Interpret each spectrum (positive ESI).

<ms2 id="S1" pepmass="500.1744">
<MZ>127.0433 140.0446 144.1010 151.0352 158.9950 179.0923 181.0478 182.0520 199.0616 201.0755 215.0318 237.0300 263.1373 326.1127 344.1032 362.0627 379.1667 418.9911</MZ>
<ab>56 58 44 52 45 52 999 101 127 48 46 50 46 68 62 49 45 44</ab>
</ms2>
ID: Tentative composition C22H30NO12+. This scan alone may not settle the call. tR 3.7 min.

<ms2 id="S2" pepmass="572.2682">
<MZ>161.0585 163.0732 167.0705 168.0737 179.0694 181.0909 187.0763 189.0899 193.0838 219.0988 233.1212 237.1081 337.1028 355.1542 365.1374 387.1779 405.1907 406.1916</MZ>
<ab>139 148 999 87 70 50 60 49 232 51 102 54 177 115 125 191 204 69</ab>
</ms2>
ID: Tentatively Ssioriside, COc1cc(CC(CO)C(COC2OCC(O)C(O)C2O)Cc2cc(OC)c(O)c(OC)c2)cc(OC)c1O or a related isomer (C27H38O12, [M+NH4]+). Class: Lignan glycosides. This scan alone may not settle the call. tR 3.8 min.
Chance of each structure for C27H38O12 [M+NH4]+: Ssioriside, COc1cc(CC(CO)C(COC2OCC(O)C(O)C2O)Cc2cc(OC)c(O)c(OC)c2)cc(OC)c1O (0.34); something else (0.66)

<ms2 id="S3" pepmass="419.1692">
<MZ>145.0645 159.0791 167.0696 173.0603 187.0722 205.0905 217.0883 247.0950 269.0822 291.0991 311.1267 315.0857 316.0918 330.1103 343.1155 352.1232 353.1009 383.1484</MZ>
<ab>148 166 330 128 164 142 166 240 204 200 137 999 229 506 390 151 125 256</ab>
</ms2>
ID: Losses from the precursor: 2 H2O to 383.1484. Fragments: 343.1155 C19H19O6+, 315.0857 C17H15O6+, 167.0696 C9H11O3+. [M+H]+ of C22H26O8; best candidate, uncertain: syringaresinol, COc1cc(C2OCC3C(c4cc(OC)c(O)c(OC)c4)OCC23)cc(OC)c1O. tR 3.8 min.
Chance of each structure for C22H26O8 [M+H]+: syringaresinol, COc1cc(C2OCC3C(c4cc(OC)c(O)c(OC)c4)OCC23)cc(OC)c1O (0.58); something else (0.42)

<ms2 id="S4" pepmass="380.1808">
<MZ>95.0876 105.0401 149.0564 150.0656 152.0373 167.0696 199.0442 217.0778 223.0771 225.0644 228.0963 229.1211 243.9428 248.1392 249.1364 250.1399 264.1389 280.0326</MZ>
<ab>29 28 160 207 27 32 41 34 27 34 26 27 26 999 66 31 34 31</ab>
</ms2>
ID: Losses from the precursor: C5H8O4 to 248.1392. [M+H]+ of C18H25N3O6, probably CCCCCC(=O)Cc1cnc2ccn(C3OC(CO)C(O)C3O)c(=O)n12. Class: Pyrimidine nucleosides. tR 3.9 min.
Chance of each structure for C18H25N3O6 [M+H]+: CCCCCC(=O)Cc1cnc2ccn(C3OC(CO)C(O)C3O)c(=O)n12 (0.72); something else (0.28)

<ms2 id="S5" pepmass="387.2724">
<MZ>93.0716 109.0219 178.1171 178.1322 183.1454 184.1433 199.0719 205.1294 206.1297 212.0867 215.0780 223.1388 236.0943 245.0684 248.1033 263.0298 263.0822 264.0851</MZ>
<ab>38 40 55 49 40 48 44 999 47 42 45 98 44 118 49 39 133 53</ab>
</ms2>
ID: Ion formula C20H36N4NaO2+; adduct and structure open. This scan alone may not settle the call. tR 3.9 min.

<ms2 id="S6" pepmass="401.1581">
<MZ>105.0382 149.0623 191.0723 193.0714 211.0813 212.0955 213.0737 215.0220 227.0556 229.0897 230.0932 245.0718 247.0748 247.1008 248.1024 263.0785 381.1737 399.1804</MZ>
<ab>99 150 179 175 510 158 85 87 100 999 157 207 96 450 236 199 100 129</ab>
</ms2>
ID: Tentative composition C22H25O7+. This scan alone may not settle the call. Much of the strong signal is not assigned to this ion. tR 3.9 min.

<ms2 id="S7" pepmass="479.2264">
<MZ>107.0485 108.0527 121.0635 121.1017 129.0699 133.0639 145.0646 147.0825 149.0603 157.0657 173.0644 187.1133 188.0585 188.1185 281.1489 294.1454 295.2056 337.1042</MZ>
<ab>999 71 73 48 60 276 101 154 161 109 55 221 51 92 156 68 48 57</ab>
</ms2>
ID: Ion C25H35O9+, likely [M+H]+ of C25H34O9; structure open. This scan alone may not settle the call. tR 4.0 min.
Chance of each structure for C25H34O9 [M+H]+: OCC1OC(OC(CCc2ccc(O)cc2)CC(O)CCc2ccc(O)cc2)C(O)C(O)C1O (0.30); OCC1OC(OC(CCc2ccc(O)cc2)C(O)CCCc2ccc(O)cc2)C(O)C(O)C1O (0.07); something else (0.63)

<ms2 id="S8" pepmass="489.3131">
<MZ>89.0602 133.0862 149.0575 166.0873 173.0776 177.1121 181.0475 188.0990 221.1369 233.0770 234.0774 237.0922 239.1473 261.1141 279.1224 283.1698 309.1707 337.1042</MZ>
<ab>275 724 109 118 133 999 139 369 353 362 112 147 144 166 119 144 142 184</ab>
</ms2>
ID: Low-mass fragments fit 133.0862 C6H13O3+, 89.0602 C4H9O2+. Often a marker: 133.0862 (polyethylene glycol unit), 89.0602 (polyethylene glycol unit); isomers are possible. tR 4.0 min.

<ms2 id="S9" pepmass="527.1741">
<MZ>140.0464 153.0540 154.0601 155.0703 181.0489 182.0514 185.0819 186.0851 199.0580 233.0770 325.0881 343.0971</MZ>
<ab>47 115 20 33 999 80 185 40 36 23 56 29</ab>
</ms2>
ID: Ion C24H31O13+, likely [M+H]+ of C24H30O13; structure open. This scan alone may not settle the call. tR 4.1 min.
Chance of each structure for C24H30O13 [M+H]+: COc1cc(C(=O)OCC2OC(Oc3cc(OC)c(OC)c(OC)c3)C(O)C(O)C2O)cc(OC)c1O (0.16); something else (0.84)

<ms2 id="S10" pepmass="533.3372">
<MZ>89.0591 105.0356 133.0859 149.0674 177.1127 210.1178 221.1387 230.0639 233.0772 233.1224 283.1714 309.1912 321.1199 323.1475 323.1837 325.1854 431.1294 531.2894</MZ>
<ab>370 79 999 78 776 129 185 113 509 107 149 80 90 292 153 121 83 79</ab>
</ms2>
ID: Low-mass fragments fit 133.0859 C6H13O3+, 89.0591 C4H9O2+. Often a marker: 133.0859 (polyethylene glycol unit), 89.0591 (polyethylene glycol unit); isomers are possible. tR 4.1 min.

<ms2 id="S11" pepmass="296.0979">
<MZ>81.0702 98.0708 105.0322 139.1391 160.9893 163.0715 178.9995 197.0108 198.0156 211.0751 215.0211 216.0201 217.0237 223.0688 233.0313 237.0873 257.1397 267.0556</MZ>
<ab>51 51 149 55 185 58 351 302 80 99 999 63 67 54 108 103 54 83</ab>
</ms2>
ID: Low-mass fragments fit 98.0708 C4H8N3+, 81.0702 C6H9+. tR 4.1 min.

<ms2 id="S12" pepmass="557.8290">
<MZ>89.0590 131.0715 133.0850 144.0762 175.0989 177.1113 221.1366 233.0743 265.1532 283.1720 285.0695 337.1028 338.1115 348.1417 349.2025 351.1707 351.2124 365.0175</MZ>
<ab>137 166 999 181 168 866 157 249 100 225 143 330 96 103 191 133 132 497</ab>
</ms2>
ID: Low-mass fragments fit 144.0762 C5H10N3O2+, 89.0590 C4H9O2+. tR 4.1 min.

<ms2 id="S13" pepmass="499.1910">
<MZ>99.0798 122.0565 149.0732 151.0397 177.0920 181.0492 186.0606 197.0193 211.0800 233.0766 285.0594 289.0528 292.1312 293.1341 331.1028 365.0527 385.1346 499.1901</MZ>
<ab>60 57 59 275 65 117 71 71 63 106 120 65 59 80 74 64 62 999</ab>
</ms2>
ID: Tentative composition C25H32NaO9+. This ion alone may not settle the call. tR 4.1 min.

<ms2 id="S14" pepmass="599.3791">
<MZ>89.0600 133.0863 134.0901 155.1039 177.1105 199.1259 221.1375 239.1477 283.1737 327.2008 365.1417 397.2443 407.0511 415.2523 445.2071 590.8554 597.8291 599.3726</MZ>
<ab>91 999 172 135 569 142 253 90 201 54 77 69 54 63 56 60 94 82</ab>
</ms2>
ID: Tentative composition C32H55O10+. This scan alone may not settle the call. tR 4.2 min.

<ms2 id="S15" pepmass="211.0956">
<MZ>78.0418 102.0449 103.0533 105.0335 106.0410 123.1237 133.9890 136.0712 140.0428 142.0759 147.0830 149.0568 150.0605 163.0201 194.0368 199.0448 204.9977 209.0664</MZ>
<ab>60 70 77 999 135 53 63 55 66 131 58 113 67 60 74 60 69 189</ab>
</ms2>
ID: Peaks explained: 105.0335 C7H5O+, 103.0533 C8H7+. Ion C11H15O4+, likely [M+H]+ of C11H14O4; structure open. tR 4.2 min.
Chance of each structure for C11H14O4 [M+H]+: 2-(2-Hydroxyethoxy)ethyl benzoate, O=C(OCCOCCO)c1ccccc1 (0.35); something else (0.65)

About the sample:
Organism or sample type: Homo sapiens
Acquired on: maXis
Study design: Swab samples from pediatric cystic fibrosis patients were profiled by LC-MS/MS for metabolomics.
Method: maXis LC-MS/MS
Clinical group: pediatric cystic fibrosis
Study: Pediatric CF samples
Accession: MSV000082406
